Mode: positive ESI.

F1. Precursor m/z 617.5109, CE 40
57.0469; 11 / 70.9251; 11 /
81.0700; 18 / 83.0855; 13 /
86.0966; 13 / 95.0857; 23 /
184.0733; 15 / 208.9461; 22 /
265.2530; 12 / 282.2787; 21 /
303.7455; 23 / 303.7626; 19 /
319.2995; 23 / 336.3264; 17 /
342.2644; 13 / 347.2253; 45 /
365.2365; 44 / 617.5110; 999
Low-mass fragments fit 95.0857 C7H11+, 86.0966 C5H12N+, 83.0855 C6H11+, 81.0700 C6H9+. Eluted at 608 s.

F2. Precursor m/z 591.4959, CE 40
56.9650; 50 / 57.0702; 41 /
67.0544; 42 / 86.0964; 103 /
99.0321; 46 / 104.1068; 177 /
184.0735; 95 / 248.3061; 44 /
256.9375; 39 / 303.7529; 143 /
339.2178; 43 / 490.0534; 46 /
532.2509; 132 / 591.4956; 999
Low-mass fragments fit 104.1068 C5H14NO+, 86.0964 C5H12N+, 67.0544 C5H7+, 57.0702 C4H9+. Possible markers: 104.1068 (choline). Eluted at 608 s.

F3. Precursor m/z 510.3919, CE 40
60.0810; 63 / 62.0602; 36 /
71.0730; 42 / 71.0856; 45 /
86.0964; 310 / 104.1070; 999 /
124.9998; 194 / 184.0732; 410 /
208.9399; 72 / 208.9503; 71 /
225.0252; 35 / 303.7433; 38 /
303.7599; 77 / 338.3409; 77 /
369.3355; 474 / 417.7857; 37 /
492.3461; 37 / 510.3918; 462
Ion C26H57NO6P+, likely [M+H]+ of C26H56NO6P; structure open. Class: Glycerophospholipids. The spectrum may be mixed. Eluted at 609 s.
Fragment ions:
510.3918 C26H57NO6P+ precursor
369.3355 C23H45O3+
338.3409 C22H44NO+
124.9998 C2H6O4P+
104.1070 C5H14NO+
86.0964 C5H12N+
71.0856 C5H11+
60.0810 C3H10N+

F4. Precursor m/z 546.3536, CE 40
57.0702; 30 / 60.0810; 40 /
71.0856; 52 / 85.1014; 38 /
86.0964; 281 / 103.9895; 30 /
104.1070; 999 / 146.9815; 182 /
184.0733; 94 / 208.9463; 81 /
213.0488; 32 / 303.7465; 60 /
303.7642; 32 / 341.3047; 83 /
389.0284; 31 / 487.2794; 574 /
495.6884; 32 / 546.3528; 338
Ion C26H54NNaO7P+, likely [M+Na]+ of C26H54NO7P; structure open. Class: Glycerophospholipids. Eluted at 610 s.
Fragment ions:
546.3528 C26H54NNaO7P+ precursor
487.2794 C23H45NaO7P+ (C3H9N lost)
341.3047 C21H41O3+
146.9815 C2H5NaO4P+
104.1070 C5H14NO+
86.0964 C5H12N+
71.0856 C5H11+
60.0810 C3H10N+

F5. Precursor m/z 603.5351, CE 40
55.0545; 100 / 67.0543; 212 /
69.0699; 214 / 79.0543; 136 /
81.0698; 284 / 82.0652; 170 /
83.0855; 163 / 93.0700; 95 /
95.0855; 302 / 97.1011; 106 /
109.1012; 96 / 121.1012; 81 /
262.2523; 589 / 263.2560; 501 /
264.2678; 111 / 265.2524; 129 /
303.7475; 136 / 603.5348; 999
Low-mass fragments fit 121.1012 C9H13+, 109.1012 C8H13+, 97.1011 C7H13+, 95.0855 C7H11+, 93.0700 C7H9+, 83.0855 C6H11+, 82.0652 C5H8N+, 81.0698 C6H9+, 79.0543 C6H7+, 69.0699 C5H9+, 67.0543 C5H7+, 55.0545 C4H7+. Eluted at 612 s.

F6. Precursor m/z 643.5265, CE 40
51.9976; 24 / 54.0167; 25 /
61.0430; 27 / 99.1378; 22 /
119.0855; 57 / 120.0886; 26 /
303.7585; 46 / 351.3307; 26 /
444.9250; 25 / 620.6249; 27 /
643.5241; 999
Composition C39H72NaO5+; not identified further. A better scan would help confirm this. Eluted at 614 s.

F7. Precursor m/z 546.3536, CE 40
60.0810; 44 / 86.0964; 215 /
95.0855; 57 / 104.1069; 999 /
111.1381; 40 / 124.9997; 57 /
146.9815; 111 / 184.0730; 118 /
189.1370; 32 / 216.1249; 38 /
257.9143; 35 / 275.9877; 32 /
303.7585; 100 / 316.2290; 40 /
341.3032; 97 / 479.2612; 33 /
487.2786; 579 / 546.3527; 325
Ion C26H54NNaO7P+, likely [M+Na]+ of C26H54NO7P; structure open. Class: Glycerophospholipids. Eluted at 616 s.
Fragment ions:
546.3527 C26H54NNaO7P+ precursor
487.2786 C23H45NaO7P+ (C3H9N lost)
146.9815 C2H5NaO4P+
104.1069 C5H14NO+
95.0855 C7H11+
86.0964 C5H12N+
60.0810 C3H10N+

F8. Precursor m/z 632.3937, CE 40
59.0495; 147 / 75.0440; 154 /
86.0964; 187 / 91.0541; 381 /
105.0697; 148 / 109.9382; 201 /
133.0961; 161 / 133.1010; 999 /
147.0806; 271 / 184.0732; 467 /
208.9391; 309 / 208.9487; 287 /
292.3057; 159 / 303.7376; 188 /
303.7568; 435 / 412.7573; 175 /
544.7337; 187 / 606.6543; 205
Low-mass fragments fit 133.1010 C10H13+, 105.0697 C8H9+, 91.0541 C7H7+, 86.0964 C5H12N+, 75.0440 C3H7O2+, 59.0495 C3H7O+. Possible markers: 91.0541 (benzyl or tropylium). Eluted at 616 s.

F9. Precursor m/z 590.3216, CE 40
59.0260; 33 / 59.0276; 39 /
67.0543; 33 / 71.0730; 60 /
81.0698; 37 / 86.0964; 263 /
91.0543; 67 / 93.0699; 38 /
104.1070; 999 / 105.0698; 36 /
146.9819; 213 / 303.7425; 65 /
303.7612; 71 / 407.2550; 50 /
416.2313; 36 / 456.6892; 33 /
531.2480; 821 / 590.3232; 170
Probably LPC 22:6, C30H50NO7P, as [M+Na]+. Eluted at 618 s.
Fragment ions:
590.3232 C30H50NNaO7P+ precursor
531.2480 C27H41NaO7P+ (C3H9N lost)
146.9819 C2H5NaO4P+
104.1070 C5H14NO+
91.0543 C7H7+
86.0964 C5H12N+

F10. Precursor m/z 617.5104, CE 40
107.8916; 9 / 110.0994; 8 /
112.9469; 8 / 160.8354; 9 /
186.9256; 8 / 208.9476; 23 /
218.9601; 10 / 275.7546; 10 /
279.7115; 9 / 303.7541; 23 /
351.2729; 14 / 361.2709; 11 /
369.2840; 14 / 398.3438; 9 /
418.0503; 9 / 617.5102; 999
Composition C37H70NaO5+; not identified further. Another ion of the same compound would help confirm this. Eluted at 618 s.

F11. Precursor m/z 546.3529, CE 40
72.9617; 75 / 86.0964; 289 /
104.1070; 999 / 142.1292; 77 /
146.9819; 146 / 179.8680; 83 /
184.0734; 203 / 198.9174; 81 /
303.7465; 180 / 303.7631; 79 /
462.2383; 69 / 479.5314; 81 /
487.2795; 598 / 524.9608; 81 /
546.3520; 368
A weak lead: LPC 18:0, C26H54NO7P, [M+Na]+. Eluted at 620 s.
Fragment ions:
546.3520 C26H54NNaO7P+ precursor
487.2795 C23H45NaO7P+ (C3H9N lost)
146.9819 C2H5NaO4P+
104.1070 C5H14NO+
86.0964 C5H12N+

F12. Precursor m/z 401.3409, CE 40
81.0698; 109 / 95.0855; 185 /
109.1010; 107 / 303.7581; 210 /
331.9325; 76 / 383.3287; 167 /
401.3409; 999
Composition C27H45O2+; not identified further. Eluted at 622 s.

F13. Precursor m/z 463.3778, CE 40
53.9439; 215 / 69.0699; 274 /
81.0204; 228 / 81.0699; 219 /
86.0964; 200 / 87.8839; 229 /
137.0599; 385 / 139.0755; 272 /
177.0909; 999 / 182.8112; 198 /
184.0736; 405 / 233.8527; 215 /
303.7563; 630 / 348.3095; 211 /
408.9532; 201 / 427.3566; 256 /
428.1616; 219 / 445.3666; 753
Neutral losses: H2O to 445.3666, 2 H2O to 427.3566. Low-mass fragments fit 86.0964 C5H12N+, 81.0699 C6H9+, 69.0699 C5H9+. Eluted at 627 s.

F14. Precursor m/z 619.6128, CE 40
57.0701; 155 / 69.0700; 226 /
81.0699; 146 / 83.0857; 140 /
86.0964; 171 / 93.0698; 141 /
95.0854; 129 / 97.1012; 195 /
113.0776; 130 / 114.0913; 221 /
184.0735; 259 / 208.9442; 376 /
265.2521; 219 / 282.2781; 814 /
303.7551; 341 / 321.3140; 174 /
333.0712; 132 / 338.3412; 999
Ion C40H79N2O2+, likely [M+H]+ of C40H78N2O2; structure open. Eluted at 627 s.
Fragment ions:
338.3412 C22H44NO+
321.3140 C22H41O+
282.2781 C18H36NO+
265.2521 C18H33O+
114.0913 C6H12NO+
97.1012 C7H13+
95.0854 C7H11+
93.0698 C7H9+
86.0964 C5H12N+
83.0857 C6H11+
81.0699 C6H9+
69.0700 C5H9+
57.0701 C4H9+

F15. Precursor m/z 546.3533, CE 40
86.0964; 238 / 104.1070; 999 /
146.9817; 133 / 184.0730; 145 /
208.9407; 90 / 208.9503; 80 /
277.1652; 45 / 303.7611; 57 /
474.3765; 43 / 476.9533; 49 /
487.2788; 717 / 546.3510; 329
A weak lead: LPC 18:0, C26H54NO7P, [M+Na]+. Eluted at 627 s.
Fragment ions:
546.3510 C26H54NNaO7P+ precursor
487.2788 C23H45NaO7P+ (C3H9N lost)
146.9817 C2H5NaO4P+
104.1070 C5H14NO+
86.0964 C5H12N+

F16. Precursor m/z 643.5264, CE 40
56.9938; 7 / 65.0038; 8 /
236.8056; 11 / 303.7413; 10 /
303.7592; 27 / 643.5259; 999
Composition C39H72NaO5+; not identified further. Another ion of the same compound would help confirm this. Eluted at 628 s.

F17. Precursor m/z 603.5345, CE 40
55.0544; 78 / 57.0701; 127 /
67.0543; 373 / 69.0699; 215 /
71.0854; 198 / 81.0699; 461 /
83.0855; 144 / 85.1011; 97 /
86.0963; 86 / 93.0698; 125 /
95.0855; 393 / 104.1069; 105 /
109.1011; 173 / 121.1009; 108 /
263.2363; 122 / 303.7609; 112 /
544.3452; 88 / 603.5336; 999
Low-mass fragments fit 121.1009 C9H13+, 109.1011 C8H13+, 104.1069 C5H14NO+, 95.0855 C7H11+, 93.0698 C7H9+, 86.0963 C5H12N+, 85.1011 C6H13+, 83.0855 C6H11+, 81.0699 C6H9+, 71.0854 C5H11+, 69.0699 C5H9+, 67.0543 C5H7+, 57.0701 C4H9+, 55.0544 C4H7+. Possible markers: 104.1069 (choline), 86.0963 (leucine or isoleucine immonium). Eluted at 629 s.

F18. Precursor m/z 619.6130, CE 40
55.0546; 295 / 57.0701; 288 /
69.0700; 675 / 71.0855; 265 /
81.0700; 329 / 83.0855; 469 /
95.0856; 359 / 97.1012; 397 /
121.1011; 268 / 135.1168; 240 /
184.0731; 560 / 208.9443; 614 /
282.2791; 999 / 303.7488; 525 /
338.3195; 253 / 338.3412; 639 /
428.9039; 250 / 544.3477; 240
Ranked ion formulas (unconfirmed): C40H79N2O2+ (score 0.64, explains 66%). Top candidate: [M+H]+ of C40H78N2O2. Under C40H79N2O2+: fragments: 338.3412 C22H44NO+, 282.2791 C18H36NO+, 135.1168 C10H15+, 121.1011 C9H13+, 97.1012 C7H13+, 95.0856 C7H11+, 83.0855 C6H11+, 81.0700 C6H9+, 71.0855 C5H11+, 69.0700 C5H9+, 57.0701 C4H9+, 55.0546 C4H7+. Eluted at 631 s.

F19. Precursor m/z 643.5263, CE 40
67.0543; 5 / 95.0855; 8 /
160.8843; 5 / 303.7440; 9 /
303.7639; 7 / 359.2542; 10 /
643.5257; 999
Best ion formula, uncertain: C39H72NaO5+. Eluted at 632 s.
Fragment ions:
643.5257 C39H72NaO5+ precursor
359.2542 C21H36NaO3+
95.0855 C7H11+
67.0543 C5H7+

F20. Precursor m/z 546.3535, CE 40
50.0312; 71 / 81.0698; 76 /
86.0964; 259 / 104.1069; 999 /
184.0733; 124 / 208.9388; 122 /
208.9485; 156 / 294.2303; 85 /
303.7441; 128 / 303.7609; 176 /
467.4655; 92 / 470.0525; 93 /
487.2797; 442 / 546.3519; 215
A weak lead: PC O-18:0, C26H54NO7P, [M+Na]+. Eluted at 634 s.
Fragment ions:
546.3519 C26H54NNaO7P+ precursor
487.2797 C23H45NaO7P+ (C3H9N lost)
104.1069 C5H14NO+
86.0964 C5H12N+
81.0698 C6H9+

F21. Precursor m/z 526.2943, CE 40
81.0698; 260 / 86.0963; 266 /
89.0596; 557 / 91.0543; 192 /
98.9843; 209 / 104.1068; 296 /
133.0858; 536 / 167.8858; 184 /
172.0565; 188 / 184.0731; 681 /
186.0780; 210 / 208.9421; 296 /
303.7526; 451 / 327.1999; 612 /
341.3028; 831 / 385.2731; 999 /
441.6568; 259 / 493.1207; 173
Low-mass fragments fit 133.0858 C6H13O3+, 104.1068 C5H14NO+, 91.0543 C7H7+, 89.0596 C4H9O2+, 86.0963 C5H12N+, 81.0698 C6H9+. Possible markers: 133.0858 (polyethylene glycol unit), 104.1068 (choline), 91.0543 (benzyl or tropylium). Eluted at 634 s.

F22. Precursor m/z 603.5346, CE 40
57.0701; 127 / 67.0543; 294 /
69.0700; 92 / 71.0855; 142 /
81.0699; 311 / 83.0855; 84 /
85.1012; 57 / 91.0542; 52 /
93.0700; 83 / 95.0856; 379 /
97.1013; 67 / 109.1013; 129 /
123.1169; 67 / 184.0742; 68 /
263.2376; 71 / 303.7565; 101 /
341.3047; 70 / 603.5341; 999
Low-mass fragments fit 123.1169 C9H15+, 109.1013 C8H13+, 97.1013 C7H13+, 95.0856 C7H11+, 93.0700 C7H9+, 91.0542 C7H7+, 85.1012 C6H13+, 83.0855 C6H11+, 81.0699 C6H9+, 71.0855 C5H11+, 69.0700 C5H9+, 67.0543 C5H7+, 57.0701 C4H9+. Eluted at 634 s.

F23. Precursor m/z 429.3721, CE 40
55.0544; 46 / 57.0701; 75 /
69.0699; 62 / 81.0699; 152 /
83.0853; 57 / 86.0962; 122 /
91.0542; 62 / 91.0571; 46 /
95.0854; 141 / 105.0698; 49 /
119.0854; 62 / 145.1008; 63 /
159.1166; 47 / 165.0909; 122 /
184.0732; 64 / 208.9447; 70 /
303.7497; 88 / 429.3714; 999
Low-mass fragments fit 159.1166 C12H15+, 145.1008 C11H13+, 119.0854 C9H11+, 105.0698 C8H9+, 95.0854 C7H11+, 91.0542 C7H7+, 86.0962 C5H12N+, 83.0853 C6H11+, 81.0699 C6H9+, 69.0699 C5H9+, 57.0701 C4H9+, 55.0544 C4H7+. Possible markers: 91.0542 (benzyl or tropylium). Eluted at 635 s.

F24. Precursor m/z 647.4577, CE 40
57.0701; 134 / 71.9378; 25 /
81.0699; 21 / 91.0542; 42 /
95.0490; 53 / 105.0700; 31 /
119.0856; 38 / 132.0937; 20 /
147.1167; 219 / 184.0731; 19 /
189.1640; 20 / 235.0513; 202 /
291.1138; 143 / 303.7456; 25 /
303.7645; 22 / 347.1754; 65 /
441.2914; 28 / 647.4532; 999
Low-mass fragments fit 147.1167 C11H15+, 119.0856 C9H11+, 105.0700 C8H9+, 95.0490 C6H7O+, 91.0542 C7H7+, 81.0699 C6H9+, 57.0701 C4H9+. Possible markers: 91.0542 (benzyl or tropylium). Eluted at 638 s.

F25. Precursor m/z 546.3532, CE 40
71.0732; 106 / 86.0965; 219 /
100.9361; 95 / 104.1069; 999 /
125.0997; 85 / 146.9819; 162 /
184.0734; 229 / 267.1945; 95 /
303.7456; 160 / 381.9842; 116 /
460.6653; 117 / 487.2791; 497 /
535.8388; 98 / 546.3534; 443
Best ion formula, uncertain: C26H54NNaO7P+. Eluted at 639 s.
Fragment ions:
546.3534 C26H54NNaO7P+ precursor
487.2791 C23H45NaO7P+ (C3H9N lost)
267.1945 C16H27O3+
146.9819 C2H5NaO4P+
104.1069 C5H14NO+
86.0965 C5H12N+

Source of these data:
Organism or sample type: Homo sapiens
MS platform: Thermo Q Exactive HF-X Orbitrap
Treatment: beta-glucan
Material: monocytes (cultured cells)
Method: reversed phase C18, positive mode
Sample metadata: sample source: Cultured cells; chromatography: Reversed phase; ACQUITY UPLC BEH C18 (100 x 2.1mm,1.7um)
Project: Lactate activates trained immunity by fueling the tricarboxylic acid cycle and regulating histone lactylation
